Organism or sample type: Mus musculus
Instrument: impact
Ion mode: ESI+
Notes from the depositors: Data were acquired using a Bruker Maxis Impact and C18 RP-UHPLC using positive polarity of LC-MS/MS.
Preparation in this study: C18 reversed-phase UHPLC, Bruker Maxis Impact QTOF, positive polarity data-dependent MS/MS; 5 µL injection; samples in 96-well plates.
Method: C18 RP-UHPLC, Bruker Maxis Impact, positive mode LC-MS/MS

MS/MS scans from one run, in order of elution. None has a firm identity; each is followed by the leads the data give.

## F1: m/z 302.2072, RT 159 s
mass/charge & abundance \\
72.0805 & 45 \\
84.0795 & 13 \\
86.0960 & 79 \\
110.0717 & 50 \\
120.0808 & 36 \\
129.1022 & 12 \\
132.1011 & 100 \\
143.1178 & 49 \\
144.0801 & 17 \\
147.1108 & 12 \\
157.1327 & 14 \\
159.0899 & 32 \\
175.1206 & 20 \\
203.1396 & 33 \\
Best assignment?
Likely formula C14H27N3O4 ([M+H]+, ion C14H28N3O4+). (p = 0.71).
Peak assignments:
- 157.1327: C8H17N2O+
- 144.0801: C10H10N+
- 143.1178: C7H15N2O+
- 132.1011: C6H14NO2+
- 110.0717: C5H8N3+
- 86.0960: C5H12N+
- 84.0795: C5H10N+
- 72.0805: C4H10N+
Ranked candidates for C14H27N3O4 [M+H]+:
- Gly-Ile-Ile, CCC(C)C(NC(=O)C(NC(=O)CN)C(C)CC)C(=O)O: 0.21
- Ala-Val-Ile, CCC(C)C(NC(=O)C(NC(=O)C(C)N)C(C)C)C(=O)O: 0.08
- Gly-Leu-Ile, CCC(C)C(NC(=O)C(CC(C)C)NC(=O)CN)C(=O)O: 0.06
- Gly-Ile-Leu, CCC(C)C(NC(=O)CN)C(=O)NC(CC(C)C)C(=O)O: 0.06
- Val-Ala-Ile, CCC(C)C(NC(=O)C(C)NC(=O)C(N)C(C)C)C(=O)O: 0.06
- other: 0.53

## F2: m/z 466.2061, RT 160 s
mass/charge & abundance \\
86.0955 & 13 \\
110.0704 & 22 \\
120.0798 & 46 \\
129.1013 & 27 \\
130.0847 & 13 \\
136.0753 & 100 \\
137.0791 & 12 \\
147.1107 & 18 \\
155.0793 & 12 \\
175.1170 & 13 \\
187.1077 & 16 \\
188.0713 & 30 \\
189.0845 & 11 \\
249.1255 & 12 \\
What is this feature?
Low-mass fragments fit 136.0753 C8H10NO+, 110.0704 C5H8N3+, 86.0955 C5H12N+. Often a marker: 136.0753 (tyrosine immonium), 110.0704 (histidine immonium); isomers are possible.

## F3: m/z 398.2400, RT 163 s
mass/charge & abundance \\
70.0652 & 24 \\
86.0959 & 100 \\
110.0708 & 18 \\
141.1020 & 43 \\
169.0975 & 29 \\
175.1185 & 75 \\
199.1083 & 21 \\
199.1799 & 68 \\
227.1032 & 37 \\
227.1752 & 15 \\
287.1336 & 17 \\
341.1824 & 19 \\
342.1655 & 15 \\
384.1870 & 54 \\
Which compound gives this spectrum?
Low-mass fragments fit 141.1020 C7H13N2O+, 110.0708 C5H8N3+, 86.0959 C5H12N+, 70.0652 C4H8N+. Often a marker: 110.0708 (histidine immonium), 86.0959 (leucine or isoleucine immonium), 70.0652 (proline immonium); isomers are possible.

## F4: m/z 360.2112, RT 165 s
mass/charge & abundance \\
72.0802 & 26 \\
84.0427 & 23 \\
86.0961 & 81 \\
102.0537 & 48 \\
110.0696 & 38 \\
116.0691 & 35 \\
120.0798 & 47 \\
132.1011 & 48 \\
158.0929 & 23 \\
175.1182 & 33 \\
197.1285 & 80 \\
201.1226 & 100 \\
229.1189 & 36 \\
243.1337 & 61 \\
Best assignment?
Tentatively Glu-Leu-Val, CC(C)CC(NC(=O)C(N)CCC(=O)O)C(=O)NC(C(=O)O)C(C)C or a related isomer (C16H29N3O6, [M+H]+). (p = 0.51).
Peak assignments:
- 243.1337: C11H19N2O4+
- 201.1226: C9H17N2O3+
- 197.1285: C10H17N2O2+
- 132.1011: C6H14NO2+
- 102.0537: C4H8NO2+
- 86.0961: C5H12N+
- 72.0802: C4H10N+
Ranked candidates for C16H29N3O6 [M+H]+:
- Val-Glu-Leu, CC(C)CC(NC(=O)C(CCC(=O)O)NC(=O)C(N)C(C)C)C(=O)O: 0.11
- Glu-Leu-Val, CC(C)CC(NC(=O)C(N)CCC(=O)O)C(=O)NC(C(=O)O)C(C)C: 0.06
- Val-Glu-Ile, CCC(C)C(NC(=O)C(CCC(=O)O)NC(=O)C(N)C(C)C)C(=O)O: 0.06
- Glu-Val-Leu, CC(C)CC(NC(=O)C(NC(=O)C(N)CCC(=O)O)C(C)C)C(=O)O: 0.04
- Glu-Ile-Val, CCC(C)C(NC(=O)C(N)CCC(=O)O)C(=O)NC(C(=O)O)C(C)C: 0.03
- other: 0.70

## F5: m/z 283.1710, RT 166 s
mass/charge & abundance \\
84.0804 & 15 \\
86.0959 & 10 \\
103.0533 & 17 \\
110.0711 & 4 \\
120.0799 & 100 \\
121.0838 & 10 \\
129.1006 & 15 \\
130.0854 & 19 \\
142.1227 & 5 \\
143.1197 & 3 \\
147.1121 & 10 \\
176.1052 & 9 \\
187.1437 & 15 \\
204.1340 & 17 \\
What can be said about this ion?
Unknown.

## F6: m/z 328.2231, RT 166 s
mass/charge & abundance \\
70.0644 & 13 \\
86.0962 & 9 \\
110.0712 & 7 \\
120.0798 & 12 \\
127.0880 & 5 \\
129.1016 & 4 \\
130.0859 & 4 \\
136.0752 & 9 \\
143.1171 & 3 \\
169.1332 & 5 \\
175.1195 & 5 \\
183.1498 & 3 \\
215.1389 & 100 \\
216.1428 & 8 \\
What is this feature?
Tentatively Ile-Pro-Val, CCC(C)C(N)C(=O)N1CCCC1C(=O)NC(C(=O)O)C(C)C or a related isomer (C16H29N3O4, [M+H]+). (p = 0.52).
Peak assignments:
- 215.1389: C10H19N2O3+
- 169.1332: C9H17N2O+
- 136.0752: C8H10NO+
- 130.0859: C6H12NO2+
- 110.0712: C5H8N3+
- 86.0962: C5H12N+
- 70.0644: C4H8N+
Ranked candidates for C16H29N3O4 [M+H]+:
- Leu-Pro-Val, CC(C)CC(N)C(=O)N1CCCC1C(=O)NC(C(=O)O)C(C)C: 0.27
- Ile-Pro-Val, CCC(C)C(N)C(=O)N1CCCC1C(=O)NC(C(=O)O)C(C)C: 0.23
- other: 0.50

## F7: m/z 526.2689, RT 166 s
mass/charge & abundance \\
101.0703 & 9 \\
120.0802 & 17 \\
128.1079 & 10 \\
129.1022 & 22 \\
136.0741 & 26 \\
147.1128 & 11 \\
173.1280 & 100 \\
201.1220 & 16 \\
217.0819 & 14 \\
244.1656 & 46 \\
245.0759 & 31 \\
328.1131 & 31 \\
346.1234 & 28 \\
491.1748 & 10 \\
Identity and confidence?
Low-mass fragments fit 173.1280 C8H17N2O2+, 101.0703 C4H9N2O+.

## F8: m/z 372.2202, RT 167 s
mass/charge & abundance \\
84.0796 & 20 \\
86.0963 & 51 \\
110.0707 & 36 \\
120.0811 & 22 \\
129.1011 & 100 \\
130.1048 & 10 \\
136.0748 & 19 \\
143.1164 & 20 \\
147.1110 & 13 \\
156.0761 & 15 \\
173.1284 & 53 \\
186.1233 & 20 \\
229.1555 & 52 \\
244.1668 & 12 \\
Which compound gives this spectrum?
Low-mass fragments fit 156.0761 C6H10N3O2+, 110.0707 C5H8N3+, 86.0963 C5H12N+. Often a marker: 110.0707 (histidine immonium), 86.0963 (leucine or isoleucine immonium); isomers are possible.

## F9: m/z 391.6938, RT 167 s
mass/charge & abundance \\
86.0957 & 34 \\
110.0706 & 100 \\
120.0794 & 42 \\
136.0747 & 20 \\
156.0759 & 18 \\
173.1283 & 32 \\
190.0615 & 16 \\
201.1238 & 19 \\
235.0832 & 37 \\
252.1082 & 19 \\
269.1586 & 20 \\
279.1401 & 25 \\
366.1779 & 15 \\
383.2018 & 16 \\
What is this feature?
Low-mass fragments fit 156.0759 C6H10N3O2+, 110.0706 C5H8N3+, 86.0957 C5H12N+. Often a marker: 110.0706 (histidine immonium), 86.0957 (leucine or isoleucine immonium); isomers are possible.

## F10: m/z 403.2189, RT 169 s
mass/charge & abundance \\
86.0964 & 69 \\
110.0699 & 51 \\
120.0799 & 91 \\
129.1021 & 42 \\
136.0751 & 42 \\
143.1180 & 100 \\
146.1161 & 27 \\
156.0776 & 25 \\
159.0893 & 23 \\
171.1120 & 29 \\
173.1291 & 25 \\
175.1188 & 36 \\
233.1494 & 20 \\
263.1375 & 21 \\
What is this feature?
Low-mass fragments fit 143.1180 C7H15N2O+, 136.0751 C8H10NO+, 86.0964 C5H12N+. Often a marker: 136.0751 (tyrosine immonium), 86.0964 (leucine or isoleucine immonium); isomers are possible.

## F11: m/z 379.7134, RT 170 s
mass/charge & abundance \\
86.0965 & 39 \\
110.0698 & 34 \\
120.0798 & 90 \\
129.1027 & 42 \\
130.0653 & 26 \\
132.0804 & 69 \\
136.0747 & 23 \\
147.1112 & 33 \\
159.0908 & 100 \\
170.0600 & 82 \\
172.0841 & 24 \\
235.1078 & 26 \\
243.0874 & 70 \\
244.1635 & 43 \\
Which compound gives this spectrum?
Low-mass fragments fit 159.0908 C10H11N2+, 132.0804 C9H10N+, 130.0653 C9H8N+, 86.0965 C5H12N+. Often a marker: 159.0908 (tryptophan immonium), 130.0653 (indole methylene), 86.0965 (leucine or isoleucine immonium); isomers are possible.

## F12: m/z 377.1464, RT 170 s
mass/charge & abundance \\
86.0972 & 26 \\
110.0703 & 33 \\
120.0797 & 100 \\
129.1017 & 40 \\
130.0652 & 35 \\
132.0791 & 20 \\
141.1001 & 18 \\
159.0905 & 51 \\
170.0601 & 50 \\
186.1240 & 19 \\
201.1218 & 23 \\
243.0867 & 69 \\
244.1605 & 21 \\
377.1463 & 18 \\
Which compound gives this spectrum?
Tentatively Riboflavin, Cc1cc2nc3c(=O)[nH]c(=O)nc-3n(CC(O)C(O)C(O)CO)c2cc1C (C17H20N4O6, [M+H]+). A better scan would help confirm this. (p = 0.62).
Peak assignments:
- 377.1463: C17H21N4O6+ precursor
- 243.0867: C12H11N4O2+
- 201.1218: C9H17N2O3+
- 170.0601: C11H8NO+
- 159.0905: C10H11N2+
- 130.0652: C9H8N+
- 110.0703: C5H8N3+
Ranked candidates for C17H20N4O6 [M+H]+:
- Riboflavin, Cc1cc2nc3c(=O)[nH]c(=O)nc-3n(CC(O)C(O)C(O)CO)c2cc1C: 0.62
- Cc1cc2nc(-c3nnco3)c(=O)n(CC(O)C(O)C(O)CO)c2cc1C: 0.09
- Cc1cccc2c1nc1c(=O)n(C)c(=O)nc-1n2CC(O)C(O)C(O)CO: 0.05
- Cc1cc2nc3[nH]c(=O)n(CC(O)C(O)C(O)CO)c(=O)c3nc2cc1C: 0.05
- other: 0.19

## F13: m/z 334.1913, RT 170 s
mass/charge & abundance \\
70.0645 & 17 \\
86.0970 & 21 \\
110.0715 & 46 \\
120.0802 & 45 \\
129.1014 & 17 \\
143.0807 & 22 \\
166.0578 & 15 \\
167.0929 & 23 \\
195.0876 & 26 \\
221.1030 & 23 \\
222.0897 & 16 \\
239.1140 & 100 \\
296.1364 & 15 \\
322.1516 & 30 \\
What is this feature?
Low-mass fragments fit 143.0807 C6H11N2O2+, 70.0645 C4H8N+. Often a marker: 70.0645 (proline immonium); isomers are possible.

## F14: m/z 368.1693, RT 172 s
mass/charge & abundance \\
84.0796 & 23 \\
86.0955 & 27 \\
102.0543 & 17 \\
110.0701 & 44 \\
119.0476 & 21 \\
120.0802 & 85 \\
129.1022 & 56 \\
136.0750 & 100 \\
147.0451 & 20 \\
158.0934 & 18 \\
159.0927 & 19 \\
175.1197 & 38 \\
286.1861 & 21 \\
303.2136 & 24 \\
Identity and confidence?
Low-mass fragments fit 110.0701 C5H8N3+, 102.0543 C4H8NO2+, 86.0955 C5H12N+. Often a marker: 110.0701 (histidine immonium), 86.0955 (leucine or isoleucine immonium); isomers are possible.

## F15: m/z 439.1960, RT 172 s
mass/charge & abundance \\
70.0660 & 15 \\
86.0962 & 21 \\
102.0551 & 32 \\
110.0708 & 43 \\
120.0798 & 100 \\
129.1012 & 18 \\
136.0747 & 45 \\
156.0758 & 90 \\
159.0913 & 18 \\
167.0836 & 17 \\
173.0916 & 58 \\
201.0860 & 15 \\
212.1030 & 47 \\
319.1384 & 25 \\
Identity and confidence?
Ion formula probably C23H27N4O5+. This spectrum alone may not be enough to confirm it. (p = 0.66).
Peak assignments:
- 319.1384: C15H19N4O4+
- 212.1030: C9H14N3O3+
- 201.0860: C8H13N2O4+
- 173.0916: C7H13N2O3+
- 159.0913: C10H11N2+
- 156.0758: C6H10N3O2+
- 136.0747: C8H10NO+
- 110.0708: C5H8N3+
- 102.0551: C4H8NO2+
- 86.0962: C5H12N+
Ranked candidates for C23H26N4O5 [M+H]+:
- CC(N)C(=O)NC(Cc1ccc(O)cc1)C(=O)NC(Cc1c[nH]c2ccccc12)C(=O)O: 0.28
- other: 0.72

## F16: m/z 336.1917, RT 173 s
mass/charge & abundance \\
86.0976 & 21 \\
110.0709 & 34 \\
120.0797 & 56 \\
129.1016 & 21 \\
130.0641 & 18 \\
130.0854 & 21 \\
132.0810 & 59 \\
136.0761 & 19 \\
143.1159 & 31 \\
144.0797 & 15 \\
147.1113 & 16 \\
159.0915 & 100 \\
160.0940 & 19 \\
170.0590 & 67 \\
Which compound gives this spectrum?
Tentatively Ala-Val-Phe, CC(N)C(=O)NC(C(=O)NC(Cc1ccccc1)C(=O)O)C(C)C or a related isomer (C17H25N3O4, [M+H]+). A better scan would help confirm this. (p = 0.51).
Peak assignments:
- 170.0590: C11H8NO+
- 159.0915: C10H11N2+
- 147.1113: C6H15N2O2+
- 144.0797: C10H10N+
- 136.0761: C8H10NO+
- 132.0810: C9H10N+
- 130.0854: C6H12NO2+
- 130.0641: C9H8N+
- 110.0709: C5H8N3+
Ranked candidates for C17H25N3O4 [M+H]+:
- Gly-Leu-Phe, CC(C)CC(NC(=O)CN)C(=O)NC(Cc1ccccc1)C(=O)O: 0.13
- Ala-Val-Phe, CC(N)C(=O)NC(C(=O)NC(Cc1ccccc1)C(=O)O)C(C)C: 0.06
- Val-Ala-Phe, CC(NC(=O)C(N)C(C)C)C(=O)NC(Cc1ccccc1)C(=O)O: 0.05
- Leu-Gly-Phe, CC(C)CC(N)C(=O)NCC(=O)NC(Cc1ccccc1)C(=O)O: 0.03
- other: 0.73

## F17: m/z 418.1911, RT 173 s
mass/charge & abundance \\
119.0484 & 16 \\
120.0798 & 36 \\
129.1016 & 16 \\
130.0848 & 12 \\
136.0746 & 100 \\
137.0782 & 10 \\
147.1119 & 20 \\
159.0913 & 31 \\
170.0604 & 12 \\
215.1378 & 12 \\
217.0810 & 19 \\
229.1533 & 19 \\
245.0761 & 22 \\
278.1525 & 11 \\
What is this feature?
Low-mass fragments fit 159.0913 C10H11N2+, 147.1119 C6H15N2O2+. Often a marker: 159.0913 (tryptophan immonium); isomers are possible.

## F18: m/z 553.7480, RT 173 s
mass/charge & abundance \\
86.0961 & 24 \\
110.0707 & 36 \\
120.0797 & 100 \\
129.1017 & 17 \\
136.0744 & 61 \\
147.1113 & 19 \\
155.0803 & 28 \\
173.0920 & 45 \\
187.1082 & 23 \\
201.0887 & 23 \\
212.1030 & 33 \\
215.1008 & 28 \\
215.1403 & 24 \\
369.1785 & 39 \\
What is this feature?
Low-mass fragments fit 110.0707 C5H8N3+, 86.0961 C5H12N+. Often a marker: 110.0707 (histidine immonium), 86.0961 (leucine or isoleucine immonium); isomers are possible.

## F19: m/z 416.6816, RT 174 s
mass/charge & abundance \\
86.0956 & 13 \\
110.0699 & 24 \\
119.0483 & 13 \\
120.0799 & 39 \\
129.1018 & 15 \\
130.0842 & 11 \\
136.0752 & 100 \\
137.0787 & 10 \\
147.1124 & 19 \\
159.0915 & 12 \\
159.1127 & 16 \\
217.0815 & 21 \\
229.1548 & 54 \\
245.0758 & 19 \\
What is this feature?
Low-mass fragments fit 159.1127 C7H15N2O2+, 159.0915 C10H11N2+, 147.1124 C6H15N2O2+, 136.0752 C8H10NO+, 86.0956 C5H12N+. Often a marker: 136.0752 (tyrosine immonium); isomers are possible.

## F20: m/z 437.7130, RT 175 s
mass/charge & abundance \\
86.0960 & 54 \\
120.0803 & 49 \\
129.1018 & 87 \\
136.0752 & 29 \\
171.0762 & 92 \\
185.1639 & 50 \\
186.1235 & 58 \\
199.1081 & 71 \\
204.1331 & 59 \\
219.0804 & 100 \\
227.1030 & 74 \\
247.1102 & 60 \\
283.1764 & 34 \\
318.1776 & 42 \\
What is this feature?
Low-mass fragments fit 136.0752 C8H10NO+, 86.0960 C5H12N+. Often a marker: 136.0752 (tyrosine immonium), 86.0960 (leucine or isoleucine immonium); isomers are possible.

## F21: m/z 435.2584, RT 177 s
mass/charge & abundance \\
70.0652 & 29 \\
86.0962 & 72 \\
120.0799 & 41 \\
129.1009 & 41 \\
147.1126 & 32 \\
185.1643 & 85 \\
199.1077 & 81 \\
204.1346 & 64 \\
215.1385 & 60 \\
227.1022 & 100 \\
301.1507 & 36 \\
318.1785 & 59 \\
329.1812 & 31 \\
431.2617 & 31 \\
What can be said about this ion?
Low-mass fragments fit 147.1126 C6H15N2O2+, 86.0962 C5H12N+, 70.0652 C4H8N+. Often a marker: 86.0962 (leucine or isoleucine immonium), 70.0652 (proline immonium); isomers are possible.

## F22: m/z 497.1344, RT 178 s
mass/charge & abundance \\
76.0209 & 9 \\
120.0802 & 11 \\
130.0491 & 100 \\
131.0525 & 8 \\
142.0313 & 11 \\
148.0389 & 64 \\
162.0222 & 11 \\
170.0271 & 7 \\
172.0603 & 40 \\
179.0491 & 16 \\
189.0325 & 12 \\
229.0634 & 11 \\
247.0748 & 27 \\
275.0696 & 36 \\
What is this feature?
Likely formula C20H24N4O9S ([M+H]+, ion C20H25N4O9S+). Likely class: Carboxylic acids and derivatives. (p = 0.80).
Peak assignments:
- 179.0491: C13H7O+
- 172.0603: C7H10NO4+
- 170.0271: C7H8NO2S+
- 162.0222: C5H8NO3S+
- 148.0389: C8H6NO2+
- 142.0313: C6H8NOS+
- 130.0491: C5H8NO3+
- 76.0209: C2H6NS+
Ranked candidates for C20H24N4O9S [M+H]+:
- CC(=O)NC(CCC(=O)NC(CSC(=O)c1ccccc1NC=O)C(=O)NCC(=O)O)C(=O)O (in silico): 0.10
- other: 0.90

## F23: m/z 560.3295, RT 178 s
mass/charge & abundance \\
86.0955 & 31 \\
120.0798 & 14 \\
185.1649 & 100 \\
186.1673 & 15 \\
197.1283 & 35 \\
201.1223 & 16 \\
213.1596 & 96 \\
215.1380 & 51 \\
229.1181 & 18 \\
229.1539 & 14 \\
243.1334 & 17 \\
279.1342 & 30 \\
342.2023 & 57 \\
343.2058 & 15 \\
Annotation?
Tentatively CCC(C)C(NC(=O)C(NC(=O)C(CC(C)C)NC(=O)C(N)CCC(=O)O)C(C)C)C(=O)NC(CO)C(=O)O or a related isomer (C25H45N5O9, [M+H]+). (p = 0.52).
Peak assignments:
- 279.1342: C14H19N2O4+
- 243.1334: C11H19N2O4+
- 229.1539: C11H21N2O3+
- 229.1181: C10H17N2O4+
- 215.1380: C10H19N2O3+
- 213.1596: C11H21N2O2+
- 201.1223: C9H17N2O3+
- 197.1283: C10H17N2O2+
- 185.1649: C10H21N2O+
- 86.0955: C5H12N+

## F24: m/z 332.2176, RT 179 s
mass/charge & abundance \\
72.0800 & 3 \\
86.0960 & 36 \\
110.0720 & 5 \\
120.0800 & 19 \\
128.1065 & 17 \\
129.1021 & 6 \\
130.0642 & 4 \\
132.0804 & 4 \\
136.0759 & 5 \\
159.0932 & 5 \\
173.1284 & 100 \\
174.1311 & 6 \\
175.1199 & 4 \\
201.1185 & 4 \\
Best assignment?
Tentatively Ser-Ile-Leu, CCC(C)C(NC(=O)C(N)CO)C(=O)NC(CC(C)C)C(=O)O or a related isomer (C15H29N3O5, [M+H]+). Likely class: Carboxylic acids and derivatives. (p = 0.51).
Peak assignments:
- 173.1284: C8H17N2O2+
- 136.0759: C8H10NO+
- 130.0642: C9H8N+
- 128.1065: C7H14NO+
- 86.0960: C5H12N+
Ranked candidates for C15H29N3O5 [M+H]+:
- Ser-Ile-Ile, CCC(C)C(NC(=O)C(NC(=O)C(N)CO)C(C)CC)C(=O)O: 0.16
- Ser-Ile-Leu, CCC(C)C(NC(=O)C(N)CO)C(=O)NC(CC(C)C)C(=O)O: 0.10
- Ser-Leu-Leu, CC(C)CC(NC(=O)C(CC(C)C)NC(=O)C(N)CO)C(=O)O: 0.04
- Ser-Leu-Ile, CCC(C)C(NC(=O)C(CC(C)C)NC(=O)C(N)CO)C(=O)O: 0.04
- other: 0.66

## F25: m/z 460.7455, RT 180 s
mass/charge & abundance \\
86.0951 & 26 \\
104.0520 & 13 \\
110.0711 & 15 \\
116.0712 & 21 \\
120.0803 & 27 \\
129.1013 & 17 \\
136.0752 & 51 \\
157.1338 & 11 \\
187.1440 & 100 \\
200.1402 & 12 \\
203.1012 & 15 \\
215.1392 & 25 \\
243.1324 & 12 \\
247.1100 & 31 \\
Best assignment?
Low-mass fragments fit 136.0752 C8H10NO+. Often a marker: 136.0752 (tyrosine immonium); isomers are possible.

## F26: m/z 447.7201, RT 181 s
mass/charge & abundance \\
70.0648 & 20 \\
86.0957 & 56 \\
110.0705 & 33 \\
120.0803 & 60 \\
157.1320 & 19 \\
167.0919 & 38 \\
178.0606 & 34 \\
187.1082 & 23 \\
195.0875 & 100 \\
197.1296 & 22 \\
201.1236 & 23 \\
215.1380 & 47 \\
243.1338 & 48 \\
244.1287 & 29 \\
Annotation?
Low-mass fragments fit 110.0705 C5H8N3+, 86.0957 C5H12N+, 70.0648 C4H8N+. Often a marker: 110.0705 (histidine immonium), 86.0957 (leucine or isoleucine immonium), 70.0648 (proline immonium); isomers are possible.

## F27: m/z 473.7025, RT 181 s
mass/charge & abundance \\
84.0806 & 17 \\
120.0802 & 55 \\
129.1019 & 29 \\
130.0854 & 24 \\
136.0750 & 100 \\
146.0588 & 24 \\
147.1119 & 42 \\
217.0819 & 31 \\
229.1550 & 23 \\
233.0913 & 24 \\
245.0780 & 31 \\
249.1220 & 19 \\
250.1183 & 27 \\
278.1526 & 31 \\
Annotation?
Low-mass fragments fit 147.1119 C6H15N2O2+, 84.0806 C5H10N+. Often a marker: 84.0806 (lysine or pipecolate immonium); isomers are possible.

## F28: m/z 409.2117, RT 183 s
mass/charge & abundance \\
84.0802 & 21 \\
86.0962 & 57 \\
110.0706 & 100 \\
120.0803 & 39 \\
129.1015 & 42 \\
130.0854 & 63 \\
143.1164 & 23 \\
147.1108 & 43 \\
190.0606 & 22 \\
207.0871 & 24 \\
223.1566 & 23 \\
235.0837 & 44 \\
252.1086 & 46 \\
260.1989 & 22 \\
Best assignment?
Low-mass fragments fit 110.0706 C5H8N3+, 86.0962 C5H12N+, 84.0802 C5H10N+. Often a marker: 110.0706 (histidine immonium), 84.0802 (lysine or pipecolate immonium); isomers are possible.

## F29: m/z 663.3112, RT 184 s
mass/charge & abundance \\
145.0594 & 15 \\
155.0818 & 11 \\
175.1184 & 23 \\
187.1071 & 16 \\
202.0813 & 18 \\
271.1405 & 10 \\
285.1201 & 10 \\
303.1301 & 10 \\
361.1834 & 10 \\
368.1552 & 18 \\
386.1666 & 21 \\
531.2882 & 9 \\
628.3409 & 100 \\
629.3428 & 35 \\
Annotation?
Not annotated.
